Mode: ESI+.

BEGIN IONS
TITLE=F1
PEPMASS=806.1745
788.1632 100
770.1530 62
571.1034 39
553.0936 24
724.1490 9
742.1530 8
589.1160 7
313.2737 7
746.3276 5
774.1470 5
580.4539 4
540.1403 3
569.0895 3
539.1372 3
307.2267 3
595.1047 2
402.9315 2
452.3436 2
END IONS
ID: Mass differences fit H2O to 788.1632, 2 H2O to 770.1530. RT 409 s.

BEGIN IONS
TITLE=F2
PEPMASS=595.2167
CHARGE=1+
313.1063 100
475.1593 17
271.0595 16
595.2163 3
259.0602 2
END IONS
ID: Formula candidates: C32H35O11+, score 0.68. If right, neutral C32H34O11, [M+H]+. Under C32H35O11+: peaks explained: 475.1593 C24H27O10+, 313.1063 C18H17O5+, 271.0595 C15H11O5+. RT 407 s.

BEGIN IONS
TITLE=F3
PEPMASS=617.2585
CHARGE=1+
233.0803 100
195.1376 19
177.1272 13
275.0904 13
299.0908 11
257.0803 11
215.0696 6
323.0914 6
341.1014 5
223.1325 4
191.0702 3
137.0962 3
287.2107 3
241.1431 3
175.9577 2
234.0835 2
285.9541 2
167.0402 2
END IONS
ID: Likely formula C32H40O12 ([M+H]+, ion C32H41O12+). RT 379 s.
Fragment ions: 341.1014 C19H17O6+; 323.0914 C19H15O5+; 299.0908 C17H15O5+; 275.0904 C15H15O5+; 257.0803 C15H13O4+; 233.0803 C13H13O4+; 215.0696 C13H11O3+; 195.1376 C12H19O2+; 177.1272 C12H17O+

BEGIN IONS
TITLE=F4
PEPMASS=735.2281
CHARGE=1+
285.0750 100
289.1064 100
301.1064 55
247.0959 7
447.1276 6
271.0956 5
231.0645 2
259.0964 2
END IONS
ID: Formula candidates: C38H39O15+, score 0.62. If right, neutral C38H38O15, [M+H]+. Under C38H39O15+: assigned ions: 447.1276 C22H23O10+, 301.1064 C17H17O5+, 289.1064 C16H17O5+, 285.0750 C16H13O5+, 271.0956 C16H15O4+, 247.0959 C14H15O4+. RT 379 s.

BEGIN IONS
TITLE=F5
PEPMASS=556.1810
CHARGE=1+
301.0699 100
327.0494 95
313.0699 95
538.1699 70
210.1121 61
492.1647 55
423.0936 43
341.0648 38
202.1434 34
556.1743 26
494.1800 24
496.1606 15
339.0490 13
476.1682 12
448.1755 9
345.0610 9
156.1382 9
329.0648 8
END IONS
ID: Formula candidates: C28H30NO11+, score 0.86. Under C28H30NO11+: fragments: 538.1699 C28H28NO10+, 496.1606 C26H26NO9+, 494.1800 C27H28NO8+, 492.1647 C27H26NO8+, 448.1755 C26H26NO6+, 423.0936 C19H19O11+, 345.0610 C17H13O8+, 341.0648 C18H13O7+, 339.0490 C18H11O7+, 329.0648 C17H13O7+, 327.0494 C17H11O7+, 313.0699 C17H13O6+, 301.0699 C16H13O6+, 210.1121 C11H16NO3+, 202.1434 C10H20NO3+, 156.1382 C9H18NO+. Mass differences fit H2O to 538.1699, C2H4O2 to 496.1606, CH2O2 + H2O to 492.1647. RT 402 s.

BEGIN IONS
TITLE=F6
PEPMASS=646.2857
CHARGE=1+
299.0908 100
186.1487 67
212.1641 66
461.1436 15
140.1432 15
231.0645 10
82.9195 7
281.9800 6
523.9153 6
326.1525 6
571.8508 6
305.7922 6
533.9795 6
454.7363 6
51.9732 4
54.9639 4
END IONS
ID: Formula candidates: C33H44NO12+, score 0.49. By mass alone: 140.1432 C9H18N+. RT 401 s.

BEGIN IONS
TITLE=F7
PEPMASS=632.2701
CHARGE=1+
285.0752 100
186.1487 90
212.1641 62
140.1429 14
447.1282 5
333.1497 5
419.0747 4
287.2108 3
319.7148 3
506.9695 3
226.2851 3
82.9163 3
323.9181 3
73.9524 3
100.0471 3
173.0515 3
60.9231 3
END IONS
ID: Formula candidates: C32H42NO12+, score 0.47. By mass alone: 140.1429 C9H18N+. RT 405 s.

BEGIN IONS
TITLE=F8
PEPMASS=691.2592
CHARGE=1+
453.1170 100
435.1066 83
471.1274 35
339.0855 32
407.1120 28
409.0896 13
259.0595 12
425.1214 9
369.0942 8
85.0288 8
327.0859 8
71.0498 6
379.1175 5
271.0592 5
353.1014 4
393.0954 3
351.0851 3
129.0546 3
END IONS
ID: Best ion formula, uncertain: C34H43O15+. RT 413 s.
Fragment ions: 471.1274 C24H23O10+; 453.1170 C24H21O9+; 425.1214 C23H21O8+; 407.1120 C23H19O7+; 379.1175 C22H19O6+; 353.1014 C20H17O6+; 339.0855 C19H15O6+; 327.0859 C18H15O6+; 271.0592 C15H11O5+; 259.0595 C14H11O5+; 85.0288 C4H5O2+; 71.0498 C4H7O+

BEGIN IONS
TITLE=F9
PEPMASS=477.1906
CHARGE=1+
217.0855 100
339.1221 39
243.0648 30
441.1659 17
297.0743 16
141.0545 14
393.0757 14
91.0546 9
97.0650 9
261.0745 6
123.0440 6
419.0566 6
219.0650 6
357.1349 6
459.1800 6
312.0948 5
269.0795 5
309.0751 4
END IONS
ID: Best ion formula, uncertain: C28H29O7+. RT 403 s.
Ranked candidates for C28H28O7 [M+H]+: 0.07 COc1ccc(C2=C(C(=O)O)C(c3ccc(OC)c(OC)c3)Oc3ccc(OC(C)C)cc32)cc1; 0.06 COc1ccc(C2=C(C(=O)O)C(c3ccc(OC)cc3OC)Oc3ccc(OC(C)C)cc32)cc1; 0.87 something else
Fragment ions: 459.1800 C28H27O6+ loss of H2O; 357.1349 C20H21O6+; 339.1221 C20H19O5+; 309.0751 C18H13O5+; 243.0648 C14H11O4+; 219.0650 C12H11O4+; 217.0855 C13H13O3+; 141.0545 C7H9O3+; 123.0440 C7H7O2+; 97.0650 C6H9O+; 91.0546 C7H7+

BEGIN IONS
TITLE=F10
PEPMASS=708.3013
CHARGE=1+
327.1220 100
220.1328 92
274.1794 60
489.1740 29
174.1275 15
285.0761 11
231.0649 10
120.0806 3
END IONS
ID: Formula candidates: C38H46NO12+, score 0.42. By mass alone: 174.1275 C12H16N+. RT 417 s.

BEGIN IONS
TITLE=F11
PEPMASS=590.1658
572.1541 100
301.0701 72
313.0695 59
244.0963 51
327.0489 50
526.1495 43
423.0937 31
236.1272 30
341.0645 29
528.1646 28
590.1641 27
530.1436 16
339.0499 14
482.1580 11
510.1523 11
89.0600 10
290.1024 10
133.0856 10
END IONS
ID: Best ion formula, uncertain: C31H28NO11+. RT 404 s.
Fragment ions: 590.1641 C31H28NO11+ (precursor); 572.1541 C31H26NO10+ loss of H2O; 530.1436 C29H24NO9+ loss of C2H4O2; 528.1646 C30H26NO8+ loss of CH2O3; 526.1495 C30H24NO8+ loss of CH2O2 + H2O; 510.1523 C27H26O10+•; 423.0937 C19H19O11+; 341.0645 C18H13O7+; 339.0499 C18H11O7+; 327.0489 C17H11O7+; 313.0695 C17H13O6+; 301.0701 C16H13O6+; 290.1024 C15H16NO5+; 244.0963 C14H14NO3+; 236.1272 C13H18NO3+; 133.0856 C6H13O3+; 89.0600 C4H9O2+

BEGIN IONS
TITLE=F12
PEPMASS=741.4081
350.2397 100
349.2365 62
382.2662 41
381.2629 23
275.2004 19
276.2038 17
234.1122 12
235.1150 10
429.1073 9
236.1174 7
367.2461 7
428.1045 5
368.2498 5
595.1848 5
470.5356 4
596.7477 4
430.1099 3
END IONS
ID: Best ion formula, uncertain: C34H62NO16+. What was isolated is the M+1 isotope of that ion. RT 389 s.

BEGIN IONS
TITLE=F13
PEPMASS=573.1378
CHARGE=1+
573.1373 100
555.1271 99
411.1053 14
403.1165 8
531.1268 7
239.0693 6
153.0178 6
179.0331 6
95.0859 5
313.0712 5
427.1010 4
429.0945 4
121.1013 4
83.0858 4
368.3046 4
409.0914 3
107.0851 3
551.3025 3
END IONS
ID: Likely formula C31H24O11 ([M+H]+, ion C31H25O11+). A better scan would help confirm this. RT 387 s.
Ranked candidates for C31H24O11 [M+H]+: 0.22 COc1ccc(C2CC(=O)c3c(O)cc(O)c(C4C(=O)c5c(O)cc(O)cc5OC4c4ccc(O)cc4)c3O2)cc1O; 0.78 something else
Fragment ions: 573.1373 C31H25O11+ (precursor); 555.1271 C31H23O10+ loss of H2O; 531.1268 C29H23O10+ loss of C2H2O; 427.1010 C22H19O9+; 403.1165 C24H19O6+; 313.0712 C17H13O6+; 239.0693 C15H11O3+; 153.0178 C7H5O4+; 121.1013 C9H13+; 95.0859 C7H11+; 83.0858 C6H11+

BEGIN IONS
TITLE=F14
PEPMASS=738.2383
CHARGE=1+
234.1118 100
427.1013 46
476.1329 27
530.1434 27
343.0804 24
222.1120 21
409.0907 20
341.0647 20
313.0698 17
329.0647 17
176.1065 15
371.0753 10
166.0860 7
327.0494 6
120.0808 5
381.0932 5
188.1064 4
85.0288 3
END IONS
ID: Formula candidates: C37H40NO15+, score 0.37. By mass alone: 120.0808 C8H10N+. RT 388 s.

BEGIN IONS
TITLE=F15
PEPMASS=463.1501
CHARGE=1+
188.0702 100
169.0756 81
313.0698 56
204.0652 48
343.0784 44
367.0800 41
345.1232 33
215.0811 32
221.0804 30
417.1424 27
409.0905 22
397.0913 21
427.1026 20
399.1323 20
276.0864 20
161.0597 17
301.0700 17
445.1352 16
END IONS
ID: Likely formula C25H22N2O7 ([M+H]+, ion C25H23N2O7+). RT 411 s.
Fragment ions: 367.0800 C20H15O7+ loss of C5H8N2; 345.1232 C21H17N2O3+; 313.0698 C17H13O6+; 301.0700 C16H13O6+; 276.0864 C14H14NO5+; 221.0804 C12H13O4+; 215.0811 C12H11N2O2+; 204.0652 C11H10NO3+; 188.0702 C11H10NO2+; 169.0756 C11H9N2+; 161.0597 C10H9O2+

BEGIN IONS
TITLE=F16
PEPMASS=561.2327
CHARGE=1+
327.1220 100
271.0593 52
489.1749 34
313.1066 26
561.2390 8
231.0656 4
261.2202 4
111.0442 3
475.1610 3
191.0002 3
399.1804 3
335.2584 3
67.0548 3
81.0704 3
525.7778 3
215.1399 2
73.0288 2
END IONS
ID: Best ion formula, uncertain: C29H37O11+. RT 410 s.
Fragment ions: 561.2390 C29H37O11+ (precursor); 489.1749 C25H29O10+ loss of C4H8O; 327.1220 C19H19O5+; 313.1066 C18H17O5+; 271.0593 C15H11O5+; 231.0656 C13H11O4+

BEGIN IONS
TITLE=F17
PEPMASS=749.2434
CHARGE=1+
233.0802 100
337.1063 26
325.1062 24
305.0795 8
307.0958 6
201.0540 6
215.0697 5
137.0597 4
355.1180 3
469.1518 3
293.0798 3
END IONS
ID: Formula candidates: C39H41O15+, score 0.64. If right, neutral C39H40O15, [M+H]+. Under C39H41O15+: assigned ions: 337.1063 C20H17O5+, 325.1062 C19H17O5+, 307.0958 C19H15O4+, 305.0795 C19H13O4+, 233.0802 C13H13O4+, 215.0697 C13H11O3+, 201.0540 C12H9O3+, 137.0597 C8H9O2+. RT 383 s.

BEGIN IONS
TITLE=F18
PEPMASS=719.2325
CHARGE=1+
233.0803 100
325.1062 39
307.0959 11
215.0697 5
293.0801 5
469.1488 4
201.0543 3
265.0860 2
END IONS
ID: Formula candidates: C38H39O14+, score 0.61; C31H44O17P+, score 0.19. If right, neutral C38H38O14, [M+H]+. Under C38H39O14+: fragment formulas: 325.1062 C19H17O5+, 307.0959 C19H15O4+, 293.0801 C18H13O4+, 233.0803 C13H13O4+, 215.0697 C13H11O3+. RT 384 s.

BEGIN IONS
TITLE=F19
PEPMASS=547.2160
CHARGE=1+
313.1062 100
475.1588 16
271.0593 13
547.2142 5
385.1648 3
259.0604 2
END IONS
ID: Formula candidates: C28H35O11+, score 0.48; C26H36NaO11+, score 0.09. RT 385 s.

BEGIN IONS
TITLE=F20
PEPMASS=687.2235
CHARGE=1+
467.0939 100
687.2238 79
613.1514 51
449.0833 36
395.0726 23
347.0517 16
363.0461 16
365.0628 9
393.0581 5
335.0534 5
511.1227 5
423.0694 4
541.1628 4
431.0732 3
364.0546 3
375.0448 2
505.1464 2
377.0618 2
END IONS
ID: Best ion formula, uncertain: C32H40NaO15+. RT 399 s.
Fragment ions: 687.2238 C32H40NaO15+ (precursor); 613.1514 C28H30NaO14+ loss of C4H10O; 511.1227 C24H24NaO11+; 467.0939 C22H20NaO10+; 449.0833 C22H18NaO9+; 423.0694 C20H16NaO9+; 395.0726 C19H16NaO8+; 393.0581 C19H14NaO8+; 365.0628 C18H14NaO7+; 347.0517 C18H12NaO6+; 335.0534 C17H12NaO6+

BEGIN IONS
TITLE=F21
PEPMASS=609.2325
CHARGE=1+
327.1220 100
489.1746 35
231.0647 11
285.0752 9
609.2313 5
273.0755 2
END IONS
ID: Best ion formula, uncertain: C31H38NaO11+. Another ion of the same compound would help confirm this. RT 406 s.
Fragment ions: 609.2313 C31H38NaO11+ (precursor); 285.0752 C16H13O5+; 231.0647 C13H11O4+

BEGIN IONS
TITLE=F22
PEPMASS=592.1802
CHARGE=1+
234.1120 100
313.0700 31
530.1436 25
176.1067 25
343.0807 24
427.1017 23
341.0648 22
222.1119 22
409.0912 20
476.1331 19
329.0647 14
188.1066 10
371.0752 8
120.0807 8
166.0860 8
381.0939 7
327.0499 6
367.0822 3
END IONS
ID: Formula candidates: C31H30NO11+, score 0.37. By mass alone: 120.0807 C8H10N+. RT 388 s.

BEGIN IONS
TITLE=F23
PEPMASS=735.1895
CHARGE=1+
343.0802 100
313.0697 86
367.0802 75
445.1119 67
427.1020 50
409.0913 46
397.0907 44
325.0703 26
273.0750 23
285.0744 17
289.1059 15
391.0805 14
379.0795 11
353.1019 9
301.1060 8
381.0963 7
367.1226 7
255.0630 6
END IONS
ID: Formula candidates: C35H36NaO16+, score 0.30. RT 385 s.

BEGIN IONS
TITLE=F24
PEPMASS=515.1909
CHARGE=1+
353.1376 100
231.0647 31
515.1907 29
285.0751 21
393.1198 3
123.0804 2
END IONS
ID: Best ion formula, uncertain: C27H31O10+. Another ion of the same compound would help confirm this. RT 398 s.
Fragment ions: 515.1907 C27H31O10+ (precursor); 353.1376 C21H21O5+; 285.0751 C16H13O5+; 231.0647 C13H11O4+

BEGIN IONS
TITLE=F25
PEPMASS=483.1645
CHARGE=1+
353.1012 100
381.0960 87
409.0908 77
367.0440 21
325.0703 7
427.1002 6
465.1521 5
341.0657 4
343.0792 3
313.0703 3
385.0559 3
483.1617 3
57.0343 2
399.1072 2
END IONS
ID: Best ion formula, uncertain: C26H27O9+. RT 398 s.
Fragment ions: 483.1617 C26H27O9+ (precursor); 409.0908 C22H17O8+ loss of C4H10O; 381.0960 C21H17O7+; 367.0440 C19H11O8+; 353.1012 C20H17O6+; 341.0657 C18H13O7+; 325.0703 C18H13O6+

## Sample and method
Organism: Senna alexandrina
Acquired on: Orbitrap Fusion
Material: flower
Setting: botanical garden, adult live plants
Data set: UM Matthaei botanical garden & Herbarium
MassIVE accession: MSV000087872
